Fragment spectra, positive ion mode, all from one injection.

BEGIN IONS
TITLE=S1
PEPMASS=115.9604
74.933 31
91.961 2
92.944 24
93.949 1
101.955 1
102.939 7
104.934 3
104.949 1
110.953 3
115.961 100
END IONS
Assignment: Reads as inorganic or metal-containing ion. Elutes at 7.5 min.

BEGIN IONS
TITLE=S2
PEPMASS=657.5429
143.112 4
149.057 4
210.201 4
223.208 4
224.171 4
237.120 4
244.214 5
262.187 5
265.253 12 C18H33O+
283.263 17 C18H35O2+
339.105 4
357.220 4
357.278 100 C24H37O2+
358.283 20
360.210 4
366.320 6
432.060 4
552.255 4
637.561 4
639.925 4
641.437 4
655.500 4
END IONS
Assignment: C42H73O5+; most likely C42H72O5 as [M+H]+. No structure assigned. Likely class: Steroids and steroid derivatives. Elutes at 6.2 min.
Ranked candidates for C42H72O5 [M+H]+: 28% CCCCCCCCC=CCCCCCCCC(=O)OC1CCC2(C)C(CCC3C2CC(O)C2(C)C(C(C)CCC(=O)O)CCC32)C1; 11% CCCCCCCCC=CCCCCCCCC(=O)OC1CCC2(C)C(C1)CC(O)C1C2CCC2(C)C(C(C)CCC(=O)O)CCC12 (in silico); 61% something else

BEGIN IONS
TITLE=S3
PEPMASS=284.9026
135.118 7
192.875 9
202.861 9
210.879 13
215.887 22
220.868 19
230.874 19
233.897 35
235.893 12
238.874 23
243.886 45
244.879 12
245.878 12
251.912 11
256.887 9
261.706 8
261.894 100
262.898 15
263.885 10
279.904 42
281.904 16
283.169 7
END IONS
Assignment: Reads as inorganic or metal-containing ion. Elutes at 7.0 min.

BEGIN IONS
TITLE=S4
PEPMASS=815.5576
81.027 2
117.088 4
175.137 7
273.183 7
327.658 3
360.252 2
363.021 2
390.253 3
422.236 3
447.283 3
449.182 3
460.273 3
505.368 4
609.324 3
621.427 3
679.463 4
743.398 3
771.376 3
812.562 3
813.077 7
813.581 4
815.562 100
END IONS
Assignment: Ion formula probably C46H81NaO8P+. Another ion of the same compound would help confirm this. Elutes at 6.3 min.

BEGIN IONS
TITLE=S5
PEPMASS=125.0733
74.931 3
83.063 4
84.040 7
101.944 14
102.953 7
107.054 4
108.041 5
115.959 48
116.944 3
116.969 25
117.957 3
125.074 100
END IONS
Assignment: Reads as inorganic or metal-containing ion. This scan alone may not settle the call. Elutes at 7.5 min.

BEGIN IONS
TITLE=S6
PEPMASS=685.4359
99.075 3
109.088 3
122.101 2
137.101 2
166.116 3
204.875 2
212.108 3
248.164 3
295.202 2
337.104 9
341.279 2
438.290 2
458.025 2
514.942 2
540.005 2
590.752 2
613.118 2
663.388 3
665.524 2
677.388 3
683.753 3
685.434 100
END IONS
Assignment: The ion is C42H63NaO4P+. Another ion of the same compound would help confirm this. Elutes at 6.3 min.

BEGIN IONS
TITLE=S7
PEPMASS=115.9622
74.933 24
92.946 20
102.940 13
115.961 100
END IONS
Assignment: Reads as inorganic or metal-containing ion. This scan alone may not settle the call. Elutes at 6.6 min.

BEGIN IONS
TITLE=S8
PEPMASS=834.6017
99.077 35
101.093 32
115.071 44
117.089 43
157.102 24 C12H13+
159.137 27 C9H19O2+
175.130 27
186.122 73
206.138 23 C9H20NO4+
215.143 100 C15H19O+
233.176 35 C12H25O4+
244.164 99
273.186 67 C18H25O2+
302.202 37
331.229 83
331.730 33
389.249 39
447.301 27
505.336 34
563.378 41
679.472 28 C39H68O7P+
737.500 22
END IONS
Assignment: A weak lead: PC 40:6, C48H84NO8P, [M+H]+. This scan alone may not settle the call. Elutes at 6.6 min.

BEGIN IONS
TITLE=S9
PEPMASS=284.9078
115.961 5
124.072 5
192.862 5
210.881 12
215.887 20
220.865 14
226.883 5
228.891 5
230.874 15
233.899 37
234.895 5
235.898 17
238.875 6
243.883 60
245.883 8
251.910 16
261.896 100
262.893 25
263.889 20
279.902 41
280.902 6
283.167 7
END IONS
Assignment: Reads as inorganic or metal-containing ion. Elutes at 6.9 min.

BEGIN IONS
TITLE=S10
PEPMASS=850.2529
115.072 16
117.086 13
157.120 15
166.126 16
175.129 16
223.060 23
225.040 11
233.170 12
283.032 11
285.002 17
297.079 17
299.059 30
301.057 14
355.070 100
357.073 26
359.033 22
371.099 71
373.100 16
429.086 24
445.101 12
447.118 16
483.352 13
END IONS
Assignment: Reads as siloxane background ion. This scan alone may not settle the call. Elutes at 6.8 min.

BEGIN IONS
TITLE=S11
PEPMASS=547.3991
113.130 6
154.074 3
166.127 3
193.011 30 C9H5O5+
211.018 4
239.248 3
264.894 2
305.098 4
305.137 100 C17H21O5+
306.142 25
307.149 3
323.150 31 C17H23O6+
324.148 4
337.096 2
346.172 4
377.195 2
435.274 5 C25H39O6+
471.193 3
505.004 3
512.054 2
524.402 2
536.439 2
END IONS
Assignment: C33H55O6+; most likely C33H54O6 as [M+H]+. No structure assigned. Likely class: Benzene and substituted derivatives. Elutes at 7.2 min.
Ranked candidates for C33H54O6 [M+H]+: 30% Tris(2-ethylhexyl)trimellitate, CCCCC(CC)COC(=O)c1ccc(C(=O)OCC(CC)CCCC)c(C(=O)OCC(CC)CCCC)c1; 14% trioctyl benzene-1,2,4-tricarboxylate, CCCCCCCCOC(=O)c1ccc(C(=O)OCCCCCCCC)c(C(=O)OCCCCCCCC)c1; 9% tris(6-methylheptyl) benzene-1,2,4-tricarboxylate, CC(C)CCCCCOC(=O)c1ccc(C(=O)OCCCCCC(C)C)c(C(=O)OCCCCCC(C)C)c1; 4% trioctan-2-yl benzene-1,2,4-tricarboxylate, CCCCCCC(C)OC(=O)c1ccc(C(=O)OC(C)CCCCCC)c(C(=O)OC(C)CCCCCC)c1; 43% something else

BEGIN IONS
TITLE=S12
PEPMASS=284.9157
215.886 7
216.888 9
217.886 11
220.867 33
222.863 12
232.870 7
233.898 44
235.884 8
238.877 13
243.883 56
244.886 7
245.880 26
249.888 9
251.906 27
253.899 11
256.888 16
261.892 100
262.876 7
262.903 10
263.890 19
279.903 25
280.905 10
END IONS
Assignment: Reads as inorganic or metal-containing ion. This scan alone may not settle the call. Elutes at 7.2 min.

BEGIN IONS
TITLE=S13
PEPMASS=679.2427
199.123 6 C13H15N2+
215.142 6 C15H19O+
227.138 6
235.900 5
245.032 5
247.164 8
251.039 5
278.995 5
285.024 6
287.801 6
291.897 5
296.096 6
337.105 71
338.106 9
338.130 6
365.134 100
365.190 5
366.138 28
382.998 6
489.020 6
593.996 6
657.995 6
END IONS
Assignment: Ion formula probably C35H35N8O5S+. Elutes at 7.2 min.
Ranked candidates for C35H34N8O5S [M+H]+: 32% [C-]#[N+]C(=Cc1cc2c(s1)-c1ccc(N(C)CCOC(=O)NCc3ccc(COc4nc(N)nc5nc[nH]c45)cc3)cc1C2(C)C)C(=O)OC; 6% COC(=O)C(C#N)=Cc1cc2c(s1)-c1ccc(N(C)CCOC(=O)NCc3ccc(COc4nc(N)nc5nc[nH]c45)cc3)cc1C2(C)C; 62% something else

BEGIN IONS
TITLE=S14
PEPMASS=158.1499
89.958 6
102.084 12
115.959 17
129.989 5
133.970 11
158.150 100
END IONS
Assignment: Reads as inorganic or metal-containing ion. This scan alone may not settle the call. Elutes at 6.9 min.

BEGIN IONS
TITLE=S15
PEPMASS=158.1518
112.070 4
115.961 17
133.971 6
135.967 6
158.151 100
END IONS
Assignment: Reads as inorganic or metal-containing ion. This scan alone may not settle the call. Elutes at 6.2 min.

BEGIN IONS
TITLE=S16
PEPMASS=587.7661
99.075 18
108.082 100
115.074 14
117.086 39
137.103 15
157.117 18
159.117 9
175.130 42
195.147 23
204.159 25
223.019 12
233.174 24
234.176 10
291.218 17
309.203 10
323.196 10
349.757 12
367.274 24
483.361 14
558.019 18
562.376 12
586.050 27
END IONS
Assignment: Low-mass fragments fit 159.117 C12H15+, 108.082 C7H10N+. Elutes at 6.9 min.

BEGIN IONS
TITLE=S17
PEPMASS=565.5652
131.084 4 C10H11+
167.173 2
209.114 3
237.111 3
281.293 16 C18H37N2+
282.281 51
283.284 13
299.304 27 C18H39N2O+
300.306 11
309.327 16 C20H41N2+
310.311 72 C20H40NO+
311.314 17
327.336 21 C20H43N2O+
327.383 2
328.340 7
337.098 4
399.029 2
454.719 2
525.892 3
545.984 4
563.363 3
565.568 100 precursor
END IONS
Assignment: Likely N-[2-(hexadecanoylamino)ethyl]octadecanamide, CCCCCCCCCCCCCCCCCC(=O)NCCNC(=O)CCCCCCCCCCCCCCC or a close isomer (C36H72N2O2, [M+H]+). Elutes at 7.3 min.
Ranked candidates for C36H72N2O2 [M+H]+: 71% N-[2-(hexadecanoylamino)ethyl]octadecanamide, CCCCCCCCCCCCCCCCCC(=O)NCCNC(=O)CCCCCCCCCCCCCCC; 29% something else

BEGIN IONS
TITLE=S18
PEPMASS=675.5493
107.083 4
117.083 6
159.140 5
161.117 6 C8H17O3+
211.145 8
221.139 5
247.169 6 C16H23O2+
266.257 5
275.196 5
283.260 12 C18H35O2+
299.258 13 C18H35O3+
337.101 17
338.107 4
339.260 6
339.281 6
340.265 6
357.278 100 C24H37O2+
358.282 32
359.283 12
365.131 23
375.286 9 C24H39O3+
663.450 7
END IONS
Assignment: Ion formula probably C42H75O6+. This scan alone may not settle the call. Elutes at 6.4 min.

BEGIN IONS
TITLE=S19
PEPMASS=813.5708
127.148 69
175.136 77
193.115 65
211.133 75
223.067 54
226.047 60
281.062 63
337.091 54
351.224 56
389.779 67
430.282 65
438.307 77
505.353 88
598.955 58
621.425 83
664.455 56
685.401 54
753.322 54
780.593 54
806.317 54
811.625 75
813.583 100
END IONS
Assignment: Ion formula probably C47H83NaO7P+. Another ion of the same compound would help confirm this. Elutes at 6.4 min.

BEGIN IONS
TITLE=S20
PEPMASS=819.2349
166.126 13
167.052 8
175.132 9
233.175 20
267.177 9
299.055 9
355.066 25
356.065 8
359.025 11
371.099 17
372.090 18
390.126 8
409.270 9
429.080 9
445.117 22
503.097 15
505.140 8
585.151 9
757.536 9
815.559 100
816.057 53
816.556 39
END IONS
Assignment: Reads as siloxane background ion. This scan alone may not settle the call. Elutes at 6.4 min.

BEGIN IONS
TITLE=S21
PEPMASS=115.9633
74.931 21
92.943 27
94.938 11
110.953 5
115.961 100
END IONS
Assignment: Reads as inorganic or metal-containing ion. This scan alone may not settle the call. Elutes at 7.0 min.

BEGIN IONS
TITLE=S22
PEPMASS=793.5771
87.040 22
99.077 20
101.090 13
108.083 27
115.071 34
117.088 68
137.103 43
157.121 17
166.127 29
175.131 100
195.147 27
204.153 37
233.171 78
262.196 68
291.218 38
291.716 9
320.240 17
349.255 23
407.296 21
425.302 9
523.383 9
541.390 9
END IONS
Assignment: Ion formula probably C44H83NaO8P+. Another ion of the same compound would help confirm this. Some main peaks are unassigned, so the spectrum may be mixed. Elutes at 6.3 min.

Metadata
Sample origin: Homo sapiens
Mass spectrometer: maXis
Clinical group: healthy
Material: feces
Title: DrugMetabolism
MassIVE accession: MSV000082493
